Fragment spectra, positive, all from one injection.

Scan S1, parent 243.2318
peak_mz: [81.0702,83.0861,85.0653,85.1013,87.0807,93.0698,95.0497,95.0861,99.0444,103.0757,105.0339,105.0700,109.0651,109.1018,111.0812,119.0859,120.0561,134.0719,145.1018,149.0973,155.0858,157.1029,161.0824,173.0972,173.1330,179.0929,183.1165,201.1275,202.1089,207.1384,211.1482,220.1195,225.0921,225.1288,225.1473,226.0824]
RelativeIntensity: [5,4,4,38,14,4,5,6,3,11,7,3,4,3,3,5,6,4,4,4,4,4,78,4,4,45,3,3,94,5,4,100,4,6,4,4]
Ion C15H31O2+, likely [M+H]+ of C15H30O2; structure open. Much of the strong signal is not assigned to this ion. RT = 10.7 min

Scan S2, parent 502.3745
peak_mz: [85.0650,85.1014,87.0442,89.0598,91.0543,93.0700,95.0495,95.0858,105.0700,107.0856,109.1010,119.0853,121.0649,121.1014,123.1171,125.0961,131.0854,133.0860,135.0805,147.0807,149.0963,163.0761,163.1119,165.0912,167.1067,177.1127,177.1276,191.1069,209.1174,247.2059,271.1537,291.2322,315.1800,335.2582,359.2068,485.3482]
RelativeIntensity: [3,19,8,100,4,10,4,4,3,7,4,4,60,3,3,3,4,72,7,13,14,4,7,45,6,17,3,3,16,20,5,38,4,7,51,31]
[M+NH4]+ of C27H48O7; a weak lead is CCCCCCCCCc1ccc(OCCOCCOCCOCCOCCOCCO)cc1 or something close to it. Class: Benzene and substituted derivatives. (p = 0.51). RT = 10.8 min.
Ranked candidates for C27H48O7 [M+NH4]+: CCCCCCC(C)(C)c1ccc(OCCOCCOCCOCCOCCOCCO)cc1: 0.21; CCCCCCCCCc1ccc(OCCOCCOCCOCCOCCOCCO)cc1: 0.14; something else: 0.65
Annotated peaks: 85.1014 C6H13+; 87.0442 C4H7O2+; 93.0700 C7H9+; 95.0858 C7H11+; 107.0856 C8H11+; 109.1010 C8H13+; 119.0853 C9H11+; 121.0649 C8H9O+; 131.0854 C10H11+; 135.0805 C9H11O+; 147.0807 C10H11O+; 149.0963 C10H13O+; 163.1119 C11H15O+; 165.0912 C10H13O2+; 167.1067 C10H15O2+; 209.1174 C12H17O3+; 247.2059 C17H27O+; 271.1537 C14H23O5+; 315.1800 C16H27O6+ (loss of C11H25NO); 359.2068 C18H31O7+ (loss of C9H21N); 485.3482 C27H49O7+ (loss of NH3)

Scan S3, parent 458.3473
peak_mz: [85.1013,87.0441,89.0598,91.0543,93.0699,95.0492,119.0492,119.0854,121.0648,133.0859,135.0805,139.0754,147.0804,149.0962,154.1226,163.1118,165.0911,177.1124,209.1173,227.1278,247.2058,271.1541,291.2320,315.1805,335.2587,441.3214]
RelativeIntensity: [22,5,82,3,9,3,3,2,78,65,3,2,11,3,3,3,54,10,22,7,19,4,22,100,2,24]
[M+NH4]+ of C25H44O6; a weak lead is CCCCCCCCCc1ccc(OCCOCCOCCOCCOCCO)cc1 or something close to it. Class: Benzene and substituted derivatives. (p = 0.51). RT = 10.8 min.
Ranked candidates for C25H44O6 [M+NH4]+: CCCCCCC(C)(C)c1ccc(OCCOCCOCCOCCOCCO)cc1: 0.28; CCCCCCCCCc1ccc(OCCOCCOCCOCCOCCO)cc1: 0.14; something else: 0.58
Annotated peaks: 85.1013 C6H13+; 87.0441 C4H7O2+; 93.0699 C7H9+; 121.0648 C8H9O+; 147.0804 C10H11O+; 165.0911 C10H13O2+; 209.1173 C12H17O3+; 227.1278 C12H19O4+; 247.2058 C17H27O+; 271.1541 C14H23O5+ (loss of C11H25NO); 315.1805 C16H27O6+ (loss of C9H21N); 441.3214 C25H45O6+ (loss of NH3)

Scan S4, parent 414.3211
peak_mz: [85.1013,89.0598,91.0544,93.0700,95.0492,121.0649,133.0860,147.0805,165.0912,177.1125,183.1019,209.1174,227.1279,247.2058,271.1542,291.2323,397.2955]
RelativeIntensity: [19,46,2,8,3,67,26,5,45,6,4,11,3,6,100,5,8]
Ion C23H44NO5+, likely [M+NH4]+ of C23H40O5; structure open. (p = 1.00). RT = 10.8 min.
Ranked candidates for C23H40O5 [M+NH4]+: CCCCCCC(C)(C)c1ccc(OCCOCCOCCOCCO)cc1: 0.30; something else: 0.70
Annotated peaks: 85.1013 C6H13+; 93.0700 C7H9+; 121.0649 C8H9O+; 147.0805 C10H11O+; 165.0912 C10H13O2+; 183.1019 C10H15O3+; 209.1174 C12H17O3+; 271.1542 C14H23O5+ (loss of C9H21N); 397.2955 C23H41O5+ (loss of NH3)

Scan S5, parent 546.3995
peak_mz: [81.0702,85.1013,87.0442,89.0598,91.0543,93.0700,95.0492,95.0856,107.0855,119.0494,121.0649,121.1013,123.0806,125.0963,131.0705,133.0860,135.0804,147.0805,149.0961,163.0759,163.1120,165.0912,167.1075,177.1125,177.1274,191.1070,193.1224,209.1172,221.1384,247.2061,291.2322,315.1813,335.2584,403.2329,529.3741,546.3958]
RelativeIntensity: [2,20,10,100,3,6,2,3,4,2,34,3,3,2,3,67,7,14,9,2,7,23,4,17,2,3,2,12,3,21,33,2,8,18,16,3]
[M+NH4]+ of C29H52O8; a weak lead is CCCCCCCCCc1ccc(OCCOCCOCCOCCOCCOCCOCCO)cc1 or something close to it. Class: Benzene and substituted derivatives. (p = 0.52). RT = 10.8 min.
Ranked candidates for C29H52O8 [M+NH4]+: CCCCCCCCCc1ccc(OCCOCCOCCOCCOCCOCCOCCO)cc1: 0.22; CCCCCCC(C)(C)c1ccc(OCCOCCOCCOCCOCCOCCOCCO)cc1: 0.18; something else: 0.60
Annotated peaks: 85.1013 C6H13+; 87.0442 C4H7O2+; 93.0700 C7H9+; 107.0855 C8H11+; 121.0649 C8H9O+; 135.0804 C9H11O+; 147.0805 C10H11O+; 149.0961 C10H13O+; 163.1120 C11H15O+; 165.0912 C10H13O2+; 209.1172 C12H17O3+; 247.2061 C17H27O+; 291.2322 C19H31O2+; 403.2329 C20H35O8+ (loss of C9H21N); 529.3741 C29H53O8+ (loss of NH3); 546.3958 C29H56NO8+ (precursor)

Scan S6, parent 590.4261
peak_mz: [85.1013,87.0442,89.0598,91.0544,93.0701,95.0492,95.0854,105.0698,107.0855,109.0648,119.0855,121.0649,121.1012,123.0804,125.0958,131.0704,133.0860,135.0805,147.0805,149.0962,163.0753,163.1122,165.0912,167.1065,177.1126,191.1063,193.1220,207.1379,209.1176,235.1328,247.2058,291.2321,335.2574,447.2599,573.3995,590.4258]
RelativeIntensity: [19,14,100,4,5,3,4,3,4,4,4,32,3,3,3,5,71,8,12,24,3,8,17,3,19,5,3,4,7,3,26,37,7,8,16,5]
[M+NH4]+ of C31H56O9; a weak lead is CCCCCCCCCc1ccc(OCCOCCOCCOCCOCCOCCOCCOCCO)cc1 or something close to it. Class: Phenol ethers. (p = 0.52). RT = 10.8 min.
Ranked candidates for C31H56O9 [M+NH4]+: CCCCCCCCCc1ccc(OCCOCCOCCOCCOCCOCCOCCOCCO)cc1: 0.30; CCCCCCC(C)(C)c1ccc(OCCOCCOCCOCCOCCOCCOCCOCCO)cc1: 0.20; something else: 0.50
Annotated peaks: 85.1013 C6H13+; 87.0442 C4H7O2+; 91.0544 C7H7+; 93.0701 C7H9+; 107.0855 C8H11+; 121.0649 C8H9O+; 131.0704 C6H11O3+; 135.0805 C9H11O+; 147.0805 C10H11O+; 149.0962 C10H13O+; 163.1122 C11H15O+; 165.0912 C10H13O2+; 191.1063 C12H15O2+; 209.1176 C12H17O3+; 247.2058 C17H27O+; 291.2321 C19H31O2+; 447.2599 C22H39O9+ (loss of C9H21N); 573.3995 C31H57O9+ (loss of NH3); 590.4258 C31H60NO9+ (precursor)

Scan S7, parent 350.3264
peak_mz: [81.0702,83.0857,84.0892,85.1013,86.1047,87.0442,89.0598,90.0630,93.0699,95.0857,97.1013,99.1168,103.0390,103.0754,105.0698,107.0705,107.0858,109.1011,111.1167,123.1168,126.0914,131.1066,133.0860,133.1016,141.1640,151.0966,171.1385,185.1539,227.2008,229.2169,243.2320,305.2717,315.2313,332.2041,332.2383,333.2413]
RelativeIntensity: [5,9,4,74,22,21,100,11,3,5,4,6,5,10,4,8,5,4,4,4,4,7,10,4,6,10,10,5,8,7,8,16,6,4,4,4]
Ion C19H44NO4+, likely [M+NH4]+ of C19H40O4; structure open. (p = 0.89). RT = 10.8 min.
Annotated peaks: 81.0702 C6H9+; 83.0857 C6H11+; 85.1013 C6H13+; 87.0442 C4H7O2+; 95.0857 C7H11+; 99.1168 C7H15+; 103.0390 C4H7O3+; 103.0754 C5H11O2+; 105.0698 C8H9+; 107.0705 C4H11O3+; 107.0858 C8H11+; 131.1066 C7H15O2+; 133.1016 C10H13+; 141.1640 C10H21+; 151.0966 C6H15O4+ (loss of C13H29N); 171.1385 C10H19O2+ (loss of C9H25NO2); 185.1539 C11H21O2+ (loss of C8H23NO2)

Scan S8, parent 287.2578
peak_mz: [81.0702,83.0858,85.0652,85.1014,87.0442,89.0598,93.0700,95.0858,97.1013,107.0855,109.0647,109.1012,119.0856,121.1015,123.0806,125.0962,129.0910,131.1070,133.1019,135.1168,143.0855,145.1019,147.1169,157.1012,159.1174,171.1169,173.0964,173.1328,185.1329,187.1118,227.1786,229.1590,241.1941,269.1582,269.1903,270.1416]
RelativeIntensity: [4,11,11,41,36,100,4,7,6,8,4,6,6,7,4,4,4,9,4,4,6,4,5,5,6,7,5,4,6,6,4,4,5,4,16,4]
Best ion formula, uncertain: C17H35O3+. (p = 0.87). RT = 10.7 min.
Ranked candidates for C17H34O3 [M+H]+: 1-[2-(2-prop-2-enoxyethoxy)ethoxy]decane, C=CCOCCOCCOCCCCCCCCCC: 0.44; something else: 0.56
Annotated peaks: 81.0702 C6H9+; 83.0858 C6H11+; 85.0652 C5H9O+; 85.1014 C6H13+; 87.0442 C4H7O2+; 93.0700 C7H9+ (loss of C10H26O3); 95.0858 C7H11+ (loss of C10H24O3); 97.1013 C7H13+ (loss of C10H22O3); 107.0855 C8H11+ (loss of C9H24O3); 109.1012 C8H13+ (loss of C9H22O3); 119.0856 C9H11+ (loss of C8H24O3); 121.1015 C9H13+ (loss of C8H22O3); 129.0910 C7H13O2+ (loss of C10H22O); 131.1070 C7H15O2+ (loss of C10H20O); 133.1019 C10H13+ (loss of C7H22O3); 135.1168 C10H15+ (loss of C7H20O3); 147.1169 C11H15+ (loss of C6H20O3)

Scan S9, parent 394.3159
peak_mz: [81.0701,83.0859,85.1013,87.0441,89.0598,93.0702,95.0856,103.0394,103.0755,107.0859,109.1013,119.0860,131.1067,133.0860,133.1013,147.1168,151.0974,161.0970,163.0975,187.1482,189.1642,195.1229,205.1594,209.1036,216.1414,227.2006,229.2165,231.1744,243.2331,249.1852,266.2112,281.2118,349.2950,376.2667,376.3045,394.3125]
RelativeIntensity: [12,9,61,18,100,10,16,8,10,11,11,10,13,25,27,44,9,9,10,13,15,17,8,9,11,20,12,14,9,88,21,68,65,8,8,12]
Ion C20H44NO6+, likely [M+NH4]+ of C20H40O6; structure open. This scan alone may not settle the call. (p = 0.74). RT = 10.8 min.
Ranked candidates for C20H40O6 [M+NH4]+: 2-[2-[2-(2-hydroxyethoxy)ethoxy]ethoxy]ethyl dodecanoate, CCCCCCCCCCCC(=O)OCCOCCOCCOCCO: 0.19; something else: 0.81
Annotated peaks: 81.0701 C6H9+; 83.0859 C6H11+; 85.1013 C6H13+; 87.0441 C4H7O2+; 89.0598 C4H9O2+; 93.0702 C7H9+; 95.0856 C7H11+; 103.0394 C4H7O3+; 103.0755 C5H11O2+; 107.0859 C8H11+; 109.1013 C8H13+; 119.0860 C9H11+; 131.1067 C7H15O2+; 133.0860 C6H13O3+; 133.1013 C10H13+; 147.1168 C11H15+; 151.0974 C6H15O4+; 161.0970 C11H13O+; 163.0975 C7H15O4+; 187.1482 C14H19+; 189.1642 C14H21+; 195.1229 C8H19O5+ (loss of C12H25NO); 205.1594 C14H21O+ (loss of C6H23NO5); 229.2165 C14H29O2+ (loss of C6H15NO4); 281.2118 C17H29O3+ (loss of C3H15NO3); 349.2950 C19H41O5+ (loss of CH3NO); 394.3125 C20H44NO6+ (precursor)

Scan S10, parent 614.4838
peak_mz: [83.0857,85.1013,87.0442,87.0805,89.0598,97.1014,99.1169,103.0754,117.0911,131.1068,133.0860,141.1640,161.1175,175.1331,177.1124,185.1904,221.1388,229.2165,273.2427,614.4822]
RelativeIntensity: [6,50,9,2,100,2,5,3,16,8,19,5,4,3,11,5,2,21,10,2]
Ion C31H68NO10+, likely [M+NH4]+ of C31H64O10; structure open. Class: Organooxygen compounds. (p = 1.00). RT = 10.9 min.
Ranked candidates for C31H64O10 [M+NH4]+: CCCCCCCCCCOCCOCCOCCOCCOCCOCCOCCOCCOCCOC(C)C: 0.18; something else: 0.82
Annotated peaks: 83.0857 C6H11+; 85.1013 C6H13+; 87.0442 C4H7O2+; 89.0598 C4H9O2+; 99.1169 C7H15+; 117.0911 C6H13O2+; 131.1068 C7H15O2+; 133.0860 C6H13O3+; 141.1640 C10H21+; 177.1124 C8H17O4+; 185.1904 C12H25O+; 229.2165 C14H29O2+; 273.2427 C16H33O3+; 614.4822 C31H68NO10+ (precursor)

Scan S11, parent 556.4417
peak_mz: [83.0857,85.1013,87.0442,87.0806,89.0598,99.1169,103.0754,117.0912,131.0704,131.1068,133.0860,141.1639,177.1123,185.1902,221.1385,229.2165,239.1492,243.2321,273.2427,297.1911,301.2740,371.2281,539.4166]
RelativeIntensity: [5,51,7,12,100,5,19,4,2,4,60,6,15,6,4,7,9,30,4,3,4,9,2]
[M+NH4]+ of C28H58O9; a weak lead is Octaethylene glycol monododecyl ether, CCCCCCCCCCCCOCCOCCOCCOCCOCCOCCOCCOCCO or something close to it. Class: Organooxygen compounds. (p = 0.55). RT = 10.8 min.
Ranked candidates for C28H58O9 [M+NH4]+: Octaethylene glycol monododecyl ether, CCCCCCCCCCCCOCCOCCOCCOCCOCCOCCOCCOCCO: 0.55; something else: 0.45
Annotated peaks: 83.0857 C6H11+; 85.1013 C6H13+; 87.0442 C4H7O2+; 87.0806 C5H11O+; 89.0598 C4H9O2+; 99.1169 C7H15+; 103.0754 C5H11O2+; 131.1068 C7H15O2+; 133.0860 C6H13O3+; 141.1639 C10H21+; 177.1123 C8H17O4+; 185.1902 C12H25O+; 229.2165 C14H29O2+; 239.1492 C10H23O6+; 243.2321 C15H31O2+; 371.2281 C16H35O9+ (loss of C12H27N)

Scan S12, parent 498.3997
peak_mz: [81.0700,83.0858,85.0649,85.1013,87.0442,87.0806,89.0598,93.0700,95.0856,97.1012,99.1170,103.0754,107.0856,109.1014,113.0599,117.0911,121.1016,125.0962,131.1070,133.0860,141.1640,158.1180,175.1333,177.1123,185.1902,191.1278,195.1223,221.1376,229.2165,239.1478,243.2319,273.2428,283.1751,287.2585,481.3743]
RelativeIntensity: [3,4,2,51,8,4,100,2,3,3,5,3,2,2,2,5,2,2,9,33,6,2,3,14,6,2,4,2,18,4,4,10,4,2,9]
[M+NH4]+ of C25H52O8; a weak lead is CCCCCCCCCCCOCCOCCOCCOCCOCCOCCOCCO or something close to it. Class: Organooxygen compounds. (p = 0.51). RT = 10.8 min.
Annotated peaks: 83.0858 C6H11+; 85.1013 C6H13+; 87.0442 C4H7O2+; 87.0806 C5H11O+; 89.0598 C4H9O2+; 99.1170 C7H15+; 117.0911 C6H13O2+; 131.1070 C7H15O2+; 133.0860 C6H13O3+; 141.1640 C10H21+; 177.1123 C8H17O4+; 185.1902 C12H25O+; 195.1223 C8H19O5+; 229.2165 C14H29O2+; 273.2428 C16H33O3+; 283.1751 C12H27O7+; 481.3743 C25H53O8+ (loss of NH3)

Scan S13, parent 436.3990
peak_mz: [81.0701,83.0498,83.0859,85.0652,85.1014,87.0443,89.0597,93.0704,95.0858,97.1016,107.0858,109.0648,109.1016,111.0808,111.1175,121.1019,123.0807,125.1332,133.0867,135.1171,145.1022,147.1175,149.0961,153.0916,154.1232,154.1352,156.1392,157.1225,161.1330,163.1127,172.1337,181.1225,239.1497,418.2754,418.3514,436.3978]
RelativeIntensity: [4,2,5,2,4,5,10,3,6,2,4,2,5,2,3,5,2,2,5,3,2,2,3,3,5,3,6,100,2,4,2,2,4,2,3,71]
Low-mass fragments fit 157.1225 C9H17O2+, 154.1232 C9H16NO+, 95.0858 C7H11+, 89.0597 C4H9O2+. Formula: undetermined. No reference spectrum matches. RT = 10.9 min

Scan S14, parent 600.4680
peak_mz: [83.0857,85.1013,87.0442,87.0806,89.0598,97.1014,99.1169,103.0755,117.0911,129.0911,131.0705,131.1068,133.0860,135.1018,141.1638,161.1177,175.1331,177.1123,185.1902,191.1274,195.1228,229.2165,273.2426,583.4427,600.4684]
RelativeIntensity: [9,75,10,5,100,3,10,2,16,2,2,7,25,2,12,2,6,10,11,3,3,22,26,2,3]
Likely Polidocanol, CCCCCCCCCCCCOCCOCCOCCOCCOCCOCCOCCOCCOCCO or a close isomer (C30H62O10, [M+NH4]+). Class: Organooxygen compounds. (p = 0.86). RT = 10.8 min.
Annotated peaks: 83.0857 C6H11+; 85.1013 C6H13+; 87.0442 C4H7O2+; 87.0806 C5H11O+; 89.0598 C4H9O2+; 99.1169 C7H15+; 117.0911 C6H13O2+; 131.1068 C7H15O2+; 133.0860 C6H13O3+; 141.1638 C10H21+; 175.1331 C9H19O3+; 177.1123 C8H17O4+; 185.1902 C12H25O+; 229.2165 C14H29O2+; 273.2426 C16H33O3+; 600.4684 C30H66NO10+ (precursor)

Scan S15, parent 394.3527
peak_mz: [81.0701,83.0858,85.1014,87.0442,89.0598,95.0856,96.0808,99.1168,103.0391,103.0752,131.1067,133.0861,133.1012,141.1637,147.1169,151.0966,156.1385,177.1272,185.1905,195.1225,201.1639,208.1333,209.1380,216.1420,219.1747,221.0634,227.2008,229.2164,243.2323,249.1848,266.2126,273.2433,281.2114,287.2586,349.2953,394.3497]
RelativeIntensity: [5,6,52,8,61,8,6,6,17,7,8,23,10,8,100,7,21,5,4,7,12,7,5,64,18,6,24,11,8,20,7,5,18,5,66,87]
Losses from the precursor: C2H7N to 349.2953. Low-mass fragments fit 156.1385 C9H18NO+, 151.0966 C6H15O4+, 147.1169 C11H15+, 141.1637 C10H21+, 133.1012 C10H13+, 133.0861 C6H13O3+, 131.1067 C7H15O2+, 103.0752 C5H11O2+, 103.0391 C4H7O3+, 99.1168 C7H15+, 96.0808 C6H10N+, 95.0856 C7H11+, 89.0598 C4H9O2+, 87.0442 C4H7O2+, 85.1014 C6H13+, 83.0858 C6H11+. Formula: undetermined. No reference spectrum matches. RT = 10.8 min

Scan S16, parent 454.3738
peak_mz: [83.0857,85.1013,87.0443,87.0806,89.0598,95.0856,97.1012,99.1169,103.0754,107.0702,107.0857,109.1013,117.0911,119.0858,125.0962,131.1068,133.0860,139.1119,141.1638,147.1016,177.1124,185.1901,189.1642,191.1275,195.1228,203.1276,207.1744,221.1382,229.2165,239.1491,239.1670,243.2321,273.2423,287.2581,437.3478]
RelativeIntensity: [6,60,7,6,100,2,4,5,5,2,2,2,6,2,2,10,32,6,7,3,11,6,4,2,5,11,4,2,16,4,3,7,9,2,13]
[M+NH4]+ of C23H48O7; a weak lead is CCCCCCCCCCCOCCOCCOCCOCCOCCOCCO or something close to it. Class: Organooxygen compounds. (p = 0.51). RT = 10.8 min.
Annotated peaks: 83.0857 C6H11+; 85.1013 C6H13+; 87.0443 C4H7O2+; 87.0806 C5H11O+; 89.0598 C4H9O2+; 99.1169 C7H15+; 103.0754 C5H11O2+; 117.0911 C6H13O2+; 131.1068 C7H15O2+; 133.0860 C6H13O3+; 139.1119 C9H15O+; 141.1638 C10H21+; 177.1124 C8H17O4+; 185.1901 C12H25O+; 189.1642 C14H21+; 195.1228 C8H19O5+; 203.1276 C10H19O4+; 207.1744 C14H23O+; 229.2165 C14H29O2+; 239.1491 C10H23O6+; 243.2321 C15H31O2+; 437.3478 C23H49O7+ (loss of NH3)

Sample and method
Source given for the study: environmental samples
Acquired on: Q Exactive
Study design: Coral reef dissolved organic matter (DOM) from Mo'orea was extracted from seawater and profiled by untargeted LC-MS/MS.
Setting: coral reef, Mo'orea
Method: Q Exactive LC-MS/MS, PPL extract
Material: seawater DOM (PPL extract)
Dataset: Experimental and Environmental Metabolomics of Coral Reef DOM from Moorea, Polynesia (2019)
